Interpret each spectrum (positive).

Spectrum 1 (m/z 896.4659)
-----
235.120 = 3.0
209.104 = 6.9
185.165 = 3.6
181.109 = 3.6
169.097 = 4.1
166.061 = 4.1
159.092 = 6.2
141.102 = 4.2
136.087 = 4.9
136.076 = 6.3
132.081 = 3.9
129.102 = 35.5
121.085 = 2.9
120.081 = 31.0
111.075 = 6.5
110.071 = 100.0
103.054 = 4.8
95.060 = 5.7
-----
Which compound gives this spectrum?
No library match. No confident formula. Low-mass fragments fit 159.092 C10H11N2+, 136.076 C8H10NO+, 129.102 C6H13N2O+, 120.081 C8H10N+, 110.071 C5H8N3+, 95.060 C5H7N2+. Possible markers: 120.081 (phenylalanine immonium), 110.071 (histidine immonium). The spectrum may be mixed. Elutes at 15.9 min. Energy setting: 50.

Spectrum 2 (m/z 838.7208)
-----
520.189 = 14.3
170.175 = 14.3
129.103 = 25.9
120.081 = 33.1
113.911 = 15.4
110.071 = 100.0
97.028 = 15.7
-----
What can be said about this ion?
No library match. No confident formula. Low-mass fragments fit 120.081 C8H10N+, 110.071 C5H8N3+. Possible markers: 120.081 (phenylalanine immonium), 110.071 (histidine immonium). The spectrum may be mixed. Elutes at 15.9 min. Energy setting: 50.

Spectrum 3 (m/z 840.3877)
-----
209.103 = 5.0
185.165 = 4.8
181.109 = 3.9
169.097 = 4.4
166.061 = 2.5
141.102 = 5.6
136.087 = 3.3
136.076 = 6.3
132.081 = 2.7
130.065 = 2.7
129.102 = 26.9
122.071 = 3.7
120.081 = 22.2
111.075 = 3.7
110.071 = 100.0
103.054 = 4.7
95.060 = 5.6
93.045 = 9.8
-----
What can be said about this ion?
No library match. No confident formula. Low-mass fragments fit 141.102 C7H13N2O+, 136.076 C8H10NO+, 129.102 C6H13N2O+, 120.081 C8H10N+, 110.071 C5H8N3+, 95.060 C5H7N2+, 93.045 C5H5N2+. Possible markers: 120.081 (phenylalanine immonium), 110.071 (histidine immonium). The spectrum may be mixed. Elutes at 15.9 min. Energy setting: 50.

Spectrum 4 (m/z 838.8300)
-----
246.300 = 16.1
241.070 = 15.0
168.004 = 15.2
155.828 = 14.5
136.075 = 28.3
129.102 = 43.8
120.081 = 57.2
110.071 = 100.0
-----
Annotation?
Reads as multiply charged ion. This ion alone may not settle the call. Confidence 0.90. The spectrum may be mixed. Elutes at 15.9 min. Energy setting: 50.

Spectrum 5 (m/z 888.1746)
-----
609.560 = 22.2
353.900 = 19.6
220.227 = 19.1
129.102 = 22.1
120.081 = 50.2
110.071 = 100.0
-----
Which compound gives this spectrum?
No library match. No confident formula. Low-mass fragments fit 129.102 C6H13N2O+, 120.081 C8H10N+, 110.071 C5H8N3+. Possible markers: 120.081 (phenylalanine immonium), 110.071 (histidine immonium). The spectrum may be mixed. Elutes at 15.9 min. Energy setting: 50.

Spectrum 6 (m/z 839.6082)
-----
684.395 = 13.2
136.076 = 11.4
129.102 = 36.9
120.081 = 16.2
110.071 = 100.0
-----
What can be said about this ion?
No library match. No confident formula. Low-mass fragments fit 136.076 C8H10NO+, 129.102 C6H13N2O+, 120.081 C8H10N+, 110.071 C5H8N3+. Possible markers: 120.081 (phenylalanine immonium), 110.071 (histidine immonium). The spectrum may be mixed. Elutes at 15.9 min. Energy setting: 50.

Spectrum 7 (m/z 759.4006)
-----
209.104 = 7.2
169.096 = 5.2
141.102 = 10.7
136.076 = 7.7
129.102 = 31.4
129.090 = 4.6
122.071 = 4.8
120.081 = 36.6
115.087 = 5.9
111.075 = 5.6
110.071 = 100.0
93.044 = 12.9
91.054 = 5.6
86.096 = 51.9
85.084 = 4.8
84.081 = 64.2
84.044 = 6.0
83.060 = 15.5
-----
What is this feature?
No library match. Candidate ion formulas, none certain: C35H59N4O14+ 0.40. Low-mass fragments fit 141.102 C7H13N2O+, 136.076 C8H10NO+, 129.102 C6H13N2O+, 120.081 C8H10N+, 115.087 C5H11N2O+, 110.071 C5H8N3+, 93.044 C5H5N2+, 91.054 C7H7+, 86.096 C5H12N+, 84.081 C5H10N+, 84.044 C4H6NO+, 83.060 C4H7N2+. Possible markers: 120.081 (phenylalanine immonium), 110.071 (histidine immonium), 86.096 (leucine or isoleucine immonium). The spectrum may be mixed. Elutes at 15.9 min. Energy setting: 50.

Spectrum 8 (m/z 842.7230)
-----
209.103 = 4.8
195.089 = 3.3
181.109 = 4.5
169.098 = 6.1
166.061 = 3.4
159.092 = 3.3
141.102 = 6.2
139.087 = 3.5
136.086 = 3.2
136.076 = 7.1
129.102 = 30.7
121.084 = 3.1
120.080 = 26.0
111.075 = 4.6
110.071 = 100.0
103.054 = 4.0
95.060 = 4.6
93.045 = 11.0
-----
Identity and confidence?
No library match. No confident formula. Low-mass fragments fit 141.102 C7H13N2O+, 136.076 C8H10NO+, 129.102 C6H13N2O+, 120.080 C8H10N+, 110.071 C5H8N3+, 93.045 C5H5N2+. Possible markers: 120.080 (phenylalanine immonium), 110.071 (histidine immonium). The spectrum may be mixed. Elutes at 15.9 min. Energy setting: 50.

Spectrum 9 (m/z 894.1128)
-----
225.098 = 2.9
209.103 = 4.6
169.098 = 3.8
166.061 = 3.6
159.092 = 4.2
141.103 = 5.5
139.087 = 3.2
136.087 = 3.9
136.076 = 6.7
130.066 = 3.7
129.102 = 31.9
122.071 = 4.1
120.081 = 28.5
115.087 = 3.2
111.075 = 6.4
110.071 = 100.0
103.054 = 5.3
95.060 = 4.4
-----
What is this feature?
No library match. No confident formula. Low-mass fragments fit 136.076 C8H10NO+, 129.102 C6H13N2O+, 120.081 C8H10N+, 110.071 C5H8N3+, 103.054 C8H7+. Possible markers: 120.081 (phenylalanine immonium), 110.071 (histidine immonium). The spectrum may be mixed. Elutes at 15.9 min. Energy setting: 50.

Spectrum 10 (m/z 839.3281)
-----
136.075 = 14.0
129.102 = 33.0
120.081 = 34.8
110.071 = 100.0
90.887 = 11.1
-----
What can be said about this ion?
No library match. No confident formula. Low-mass fragments fit 136.075 C8H10NO+, 129.102 C6H13N2O+, 120.081 C8H10N+, 110.071 C5H8N3+. Possible markers: 120.081 (phenylalanine immonium), 110.071 (histidine immonium). The spectrum may be mixed. Elutes at 15.9 min. Energy setting: 50.

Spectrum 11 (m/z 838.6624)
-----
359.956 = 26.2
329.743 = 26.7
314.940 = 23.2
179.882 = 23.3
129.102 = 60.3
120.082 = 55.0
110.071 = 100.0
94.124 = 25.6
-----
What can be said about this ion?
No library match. No confident formula. Low-mass fragments fit 129.102 C6H13N2O+, 110.071 C5H8N3+. Possible markers: 110.071 (histidine immonium). The spectrum may be mixed. Elutes at 15.9 min. Energy setting: 50.

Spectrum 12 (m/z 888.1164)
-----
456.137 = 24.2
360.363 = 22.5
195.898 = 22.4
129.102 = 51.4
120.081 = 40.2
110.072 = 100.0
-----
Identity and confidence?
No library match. No confident formula. Low-mass fragments fit 129.102 C6H13N2O+, 110.072 C5H8N3+. Possible markers: 110.072 (histidine immonium). The spectrum may be mixed. Elutes at 15.9 min. Energy setting: 50.

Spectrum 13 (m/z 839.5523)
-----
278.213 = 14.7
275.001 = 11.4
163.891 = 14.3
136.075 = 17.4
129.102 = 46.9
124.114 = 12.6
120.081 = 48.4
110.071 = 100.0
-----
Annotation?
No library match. No confident formula. Low-mass fragments fit 136.075 C8H10NO+, 129.102 C6H13N2O+, 120.081 C8H10N+, 110.071 C5H8N3+. Possible markers: 136.075 (tyrosine immonium), 120.081 (phenylalanine immonium), 110.071 (histidine immonium). The spectrum may be mixed. Elutes at 15.9 min. Energy setting: 50.

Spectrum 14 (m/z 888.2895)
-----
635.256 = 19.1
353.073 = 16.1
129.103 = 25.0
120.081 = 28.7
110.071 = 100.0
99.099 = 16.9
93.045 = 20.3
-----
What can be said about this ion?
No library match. No confident formula. Low-mass fragments fit 129.103 C6H13N2O+, 120.081 C8H10N+, 110.071 C5H8N3+, 93.045 C5H5N2+. Possible markers: 120.081 (phenylalanine immonium), 110.071 (histidine immonium). The spectrum may be mixed. Elutes at 15.9 min. Energy setting: 50.

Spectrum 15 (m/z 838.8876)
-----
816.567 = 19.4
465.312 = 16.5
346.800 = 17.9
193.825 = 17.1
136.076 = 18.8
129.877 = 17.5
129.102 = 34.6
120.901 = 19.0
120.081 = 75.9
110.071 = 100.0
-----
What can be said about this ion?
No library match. No confident formula. Low-mass fragments fit 136.076 C8H10NO+, 120.081 C8H10N+, 110.071 C5H8N3+. Possible markers: 136.076 (tyrosine immonium), 120.081 (phenylalanine immonium), 110.071 (histidine immonium). The spectrum may be mixed. Elutes at 15.9 min. Energy setting: 50.

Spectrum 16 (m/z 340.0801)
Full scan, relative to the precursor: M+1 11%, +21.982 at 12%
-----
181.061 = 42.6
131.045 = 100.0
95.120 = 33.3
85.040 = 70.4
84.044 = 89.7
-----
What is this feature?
Best ion formula, uncertain: C10H18N3O8S+. Confidence 0.68. Elutes at 15.9 min. Energy setting: 50.
Peaks:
- 84.044 C4H6NO+
- 85.040 C3H5N2O+
- 131.045 C4H7N2O3+
- 181.061 C8H9N2O3+
Structure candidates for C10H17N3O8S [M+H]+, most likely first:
- NC(CCC(=O)NC(CS(=O)O)C(=O)NCC(=O)O)C(=O)O (0.36)
- other (0.64)

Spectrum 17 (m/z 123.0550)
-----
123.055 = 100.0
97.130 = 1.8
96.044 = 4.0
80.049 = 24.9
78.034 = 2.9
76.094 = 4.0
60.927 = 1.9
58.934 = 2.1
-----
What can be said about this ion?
[M+H]+ of C6H6N2O; best candidate, uncertain: Nicotinamide, NC(=O)c1cccnc1. Likely class: Pyridines and derivatives. Confidence 0.69. Elutes at 15.9 min. Energy setting: 50.
Peaks:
- 78.034 C5H4N+ (CH3NO lost)
- 80.049 C5H6N+ (HNCO lost)
- 96.044 C5H6NO+ (HCN lost)
- 123.055 C6H7N2O+ (precursor)
Structure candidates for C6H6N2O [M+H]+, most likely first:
- Nicotinamide, NC(=O)c1cccnc1 (0.69)
- other (0.31)

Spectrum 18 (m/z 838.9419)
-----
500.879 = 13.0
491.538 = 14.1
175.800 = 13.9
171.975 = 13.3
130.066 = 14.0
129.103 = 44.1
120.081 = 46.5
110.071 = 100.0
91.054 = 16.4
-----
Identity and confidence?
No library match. No confident formula. Low-mass fragments fit 120.081 C8H10N+, 110.071 C5H8N3+, 91.054 C7H7+. Possible markers: 120.081 (phenylalanine immonium), 110.071 (histidine immonium), 91.054 (benzyl or tropylium). The spectrum may be mixed. Elutes at 16.0 min. Energy setting: 50.

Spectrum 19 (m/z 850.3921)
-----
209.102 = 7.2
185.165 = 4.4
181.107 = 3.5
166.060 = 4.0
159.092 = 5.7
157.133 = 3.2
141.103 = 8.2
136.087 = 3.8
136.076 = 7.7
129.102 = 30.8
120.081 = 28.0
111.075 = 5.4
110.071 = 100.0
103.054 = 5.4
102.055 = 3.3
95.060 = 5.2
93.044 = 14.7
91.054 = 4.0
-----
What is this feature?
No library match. No confident formula. Low-mass fragments fit 159.092 C10H11N2+, 136.076 C8H10NO+, 129.102 C6H13N2O+, 120.081 C8H10N+, 110.071 C5H8N3+, 103.054 C8H7+, 95.060 C5H7N2+, 93.044 C5H5N2+. Possible markers: 120.081 (phenylalanine immonium), 110.071 (histidine immonium). The spectrum may be mixed. Elutes at 16.0 min. Energy setting: 50.

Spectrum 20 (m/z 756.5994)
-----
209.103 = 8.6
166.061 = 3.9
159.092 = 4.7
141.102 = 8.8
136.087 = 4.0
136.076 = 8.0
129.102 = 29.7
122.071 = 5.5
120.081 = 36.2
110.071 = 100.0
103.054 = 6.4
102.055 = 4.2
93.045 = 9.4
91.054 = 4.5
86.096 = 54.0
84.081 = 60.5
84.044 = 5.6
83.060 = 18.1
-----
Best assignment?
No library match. No confident formula. Low-mass fragments fit 141.102 C7H13N2O+, 136.076 C8H10NO+, 129.102 C6H13N2O+, 122.071 C6H8N3+, 120.081 C8H10N+, 110.071 C5H8N3+, 103.054 C8H7+, 93.045 C5H5N2+, 86.096 C5H12N+, 84.081 C5H10N+, 84.044 C4H6NO+, 83.060 C4H7N2+. Possible markers: 120.081 (phenylalanine immonium), 110.071 (histidine immonium), 86.096 (leucine or isoleucine immonium). The spectrum may be mixed. Elutes at 16.0 min. Energy setting: 50.

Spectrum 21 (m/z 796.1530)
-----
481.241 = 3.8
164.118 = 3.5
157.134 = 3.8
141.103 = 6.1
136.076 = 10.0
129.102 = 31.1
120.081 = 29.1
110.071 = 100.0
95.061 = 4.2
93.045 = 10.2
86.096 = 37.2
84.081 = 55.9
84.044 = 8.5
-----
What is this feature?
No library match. No confident formula. Low-mass fragments fit 136.076 C8H10NO+, 129.102 C6H13N2O+, 120.081 C8H10N+, 110.071 C5H8N3+, 93.045 C5H5N2+, 86.096 C5H12N+, 84.081 C5H10N+, 84.044 C4H6NO+. Possible markers: 120.081 (phenylalanine immonium), 110.071 (histidine immonium), 86.096 (leucine or isoleucine immonium). The spectrum may be mixed. Elutes at 16.0 min. Energy setting: 50.

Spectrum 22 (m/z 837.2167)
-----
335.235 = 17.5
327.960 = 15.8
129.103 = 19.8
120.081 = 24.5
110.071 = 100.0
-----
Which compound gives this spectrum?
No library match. No confident formula. Low-mass fragments fit 120.081 C8H10N+, 110.071 C5H8N3+. Possible markers: 120.081 (phenylalanine immonium), 110.071 (histidine immonium). The spectrum may be mixed. Elutes at 16.0 min. Energy setting: 50.

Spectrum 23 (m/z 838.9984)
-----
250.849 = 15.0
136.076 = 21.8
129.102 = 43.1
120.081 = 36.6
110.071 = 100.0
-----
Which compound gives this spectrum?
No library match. No confident formula. Low-mass fragments fit 136.076 C8H10NO+, 129.102 C6H13N2O+, 120.081 C8H10N+, 110.071 C5H8N3+. Possible markers: 136.076 (tyrosine immonium), 120.081 (phenylalanine immonium), 110.071 (histidine immonium). The spectrum may be mixed. Elutes at 16.0 min. Energy setting: 50.

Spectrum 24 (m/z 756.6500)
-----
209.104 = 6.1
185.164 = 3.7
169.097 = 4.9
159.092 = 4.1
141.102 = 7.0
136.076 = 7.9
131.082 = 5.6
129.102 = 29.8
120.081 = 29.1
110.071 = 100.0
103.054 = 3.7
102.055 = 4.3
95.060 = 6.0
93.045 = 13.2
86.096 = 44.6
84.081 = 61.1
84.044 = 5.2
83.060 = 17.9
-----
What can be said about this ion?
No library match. No confident formula. Low-mass fragments fit 141.102 C7H13N2O+, 136.076 C8H10NO+, 131.082 C5H11N2O2+, 129.102 C6H13N2O+, 120.081 C8H10N+, 110.071 C5H8N3+, 95.060 C5H7N2+, 93.045 C5H5N2+, 86.096 C5H12N+, 84.081 C5H10N+, 84.044 C4H6NO+, 83.060 C4H7N2+. Possible markers: 120.081 (phenylalanine immonium), 110.071 (histidine immonium), 86.096 (leucine or isoleucine immonium). The spectrum may be mixed. Elutes at 16.0 min. Energy setting: 50.

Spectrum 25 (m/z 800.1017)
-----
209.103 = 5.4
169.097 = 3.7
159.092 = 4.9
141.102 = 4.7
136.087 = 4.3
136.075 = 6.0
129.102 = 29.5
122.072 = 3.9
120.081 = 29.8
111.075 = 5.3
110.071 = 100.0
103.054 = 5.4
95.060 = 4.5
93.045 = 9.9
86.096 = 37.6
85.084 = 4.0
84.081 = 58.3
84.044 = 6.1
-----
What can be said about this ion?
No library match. No confident formula. Low-mass fragments fit 136.075 C8H10NO+, 129.102 C6H13N2O+, 120.081 C8H10N+, 110.071 C5H8N3+, 103.054 C8H7+, 93.045 C5H5N2+, 86.096 C5H12N+, 84.081 C5H10N+, 84.044 C4H6NO+. Possible markers: 120.081 (phenylalanine immonium), 110.071 (histidine immonium), 86.096 (leucine or isoleucine immonium). The spectrum may be mixed. Elutes at 16.0 min. Energy setting: 50.

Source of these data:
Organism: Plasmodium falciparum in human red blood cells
MS platform: Thermo Orbitrap Exploris 240
Time: 12 h
Material: red blood cells
Health: infected
Strain: PfD7-GFP
Treatment: vehicle (DMSO)
Run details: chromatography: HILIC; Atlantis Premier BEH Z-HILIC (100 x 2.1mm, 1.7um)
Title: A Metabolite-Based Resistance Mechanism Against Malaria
